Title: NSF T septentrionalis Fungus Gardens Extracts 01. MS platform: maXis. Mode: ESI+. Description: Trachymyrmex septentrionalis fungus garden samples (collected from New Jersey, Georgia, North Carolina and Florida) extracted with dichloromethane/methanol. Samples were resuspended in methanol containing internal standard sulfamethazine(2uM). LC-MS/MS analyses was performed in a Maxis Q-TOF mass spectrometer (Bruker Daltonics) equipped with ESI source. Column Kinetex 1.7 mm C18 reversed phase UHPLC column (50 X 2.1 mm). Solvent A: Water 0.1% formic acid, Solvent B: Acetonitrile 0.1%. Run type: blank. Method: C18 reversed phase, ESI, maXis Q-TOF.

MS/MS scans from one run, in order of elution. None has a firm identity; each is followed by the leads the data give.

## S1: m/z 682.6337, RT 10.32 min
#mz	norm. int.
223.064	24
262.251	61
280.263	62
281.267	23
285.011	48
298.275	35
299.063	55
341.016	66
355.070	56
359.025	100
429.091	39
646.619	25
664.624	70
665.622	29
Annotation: Best ion formula, uncertain: C42H84NO5+. Some main peaks are unassigned, so the spectrum may be mixed.

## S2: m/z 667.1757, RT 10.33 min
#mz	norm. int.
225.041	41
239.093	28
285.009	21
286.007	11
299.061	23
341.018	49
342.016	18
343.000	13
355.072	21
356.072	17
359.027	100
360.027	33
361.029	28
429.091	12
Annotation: Reads as siloxane background ion.

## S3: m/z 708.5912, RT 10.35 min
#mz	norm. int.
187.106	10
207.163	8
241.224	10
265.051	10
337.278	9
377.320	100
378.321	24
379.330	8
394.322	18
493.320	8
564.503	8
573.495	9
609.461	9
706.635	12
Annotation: Best ion formula, uncertain: C46H78NO4+. A better scan would help confirm this.
Assigned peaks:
- 394.322 = C28H42O+•
- 377.320 = C28H41+

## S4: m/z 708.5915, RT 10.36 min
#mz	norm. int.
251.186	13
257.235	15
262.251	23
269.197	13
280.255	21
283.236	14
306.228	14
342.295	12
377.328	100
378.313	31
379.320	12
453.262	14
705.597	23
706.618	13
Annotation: Best ion formula, uncertain: C46H78NO4+. A better scan would help confirm this.

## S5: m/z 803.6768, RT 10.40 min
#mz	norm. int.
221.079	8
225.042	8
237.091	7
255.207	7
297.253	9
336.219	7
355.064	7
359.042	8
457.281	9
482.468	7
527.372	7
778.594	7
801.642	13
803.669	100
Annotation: Best ion formula, uncertain: C46H92NO9+. What was isolated is the M+1 isotope of that ion.

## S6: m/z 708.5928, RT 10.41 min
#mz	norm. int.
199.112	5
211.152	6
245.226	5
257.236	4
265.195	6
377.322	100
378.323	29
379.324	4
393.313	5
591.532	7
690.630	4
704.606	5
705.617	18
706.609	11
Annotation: Best ion formula, uncertain: C46H78NO4+.
Assigned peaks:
- 591.532 = C38H71O4+
- 393.313 = C28H41O+
- 377.322 = C28H41+
- 265.195 = C20H25+
- 245.226 = C18H29+
- 199.112 = C14H15O+

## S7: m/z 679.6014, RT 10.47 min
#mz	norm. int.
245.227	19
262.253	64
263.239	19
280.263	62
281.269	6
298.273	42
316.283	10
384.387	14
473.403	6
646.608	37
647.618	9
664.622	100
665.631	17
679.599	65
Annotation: Best ion formula, uncertain: C46H79O3+. A better scan would help confirm this. Some main peaks are unassigned, so the spectrum may be mixed.

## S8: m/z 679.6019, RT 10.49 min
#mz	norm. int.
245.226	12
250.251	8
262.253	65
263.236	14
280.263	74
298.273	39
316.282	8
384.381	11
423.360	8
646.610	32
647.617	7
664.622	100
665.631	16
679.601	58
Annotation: Best ion formula, uncertain: C46H79O3+. A better scan would help confirm this. Some main peaks are unassigned, so the spectrum may be mixed.
